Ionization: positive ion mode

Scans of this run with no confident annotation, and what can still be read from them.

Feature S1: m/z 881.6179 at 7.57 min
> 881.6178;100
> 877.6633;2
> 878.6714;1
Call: Ion formula C44H90NaO15+; adduct and structure open. This ion alone may not settle the call.

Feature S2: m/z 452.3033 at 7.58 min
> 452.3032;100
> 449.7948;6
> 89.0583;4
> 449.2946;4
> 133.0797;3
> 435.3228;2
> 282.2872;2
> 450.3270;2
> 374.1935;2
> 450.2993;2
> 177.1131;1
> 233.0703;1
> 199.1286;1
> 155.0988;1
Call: Formula: undetermined. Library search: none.

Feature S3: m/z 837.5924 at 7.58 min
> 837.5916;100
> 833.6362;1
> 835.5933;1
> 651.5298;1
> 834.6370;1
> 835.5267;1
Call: Best ion formula, uncertain: C42H86NaO14+. This ion alone may not settle the call.

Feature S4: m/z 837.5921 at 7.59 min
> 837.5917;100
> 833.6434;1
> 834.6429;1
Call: Best ion formula, uncertain: C42H86NaO14+. This ion alone may not settle the call.

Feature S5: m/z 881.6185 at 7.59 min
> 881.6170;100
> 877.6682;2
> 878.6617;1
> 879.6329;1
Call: Best ion formula, uncertain: C44H90NaO15+. This ion alone may not settle the call.

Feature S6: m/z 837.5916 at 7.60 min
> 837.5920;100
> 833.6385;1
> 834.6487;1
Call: Best ion formula, uncertain: C42H86NaO14+. This ion alone may not settle the call.

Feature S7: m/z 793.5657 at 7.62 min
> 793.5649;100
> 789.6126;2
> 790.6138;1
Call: Best ion formula, uncertain: C40H82NaO13+. This ion alone may not settle the call.

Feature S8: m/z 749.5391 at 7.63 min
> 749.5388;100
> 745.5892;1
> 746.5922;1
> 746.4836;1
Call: Best ion formula, uncertain: C38H78NaO12+. This ion alone may not settle the call.
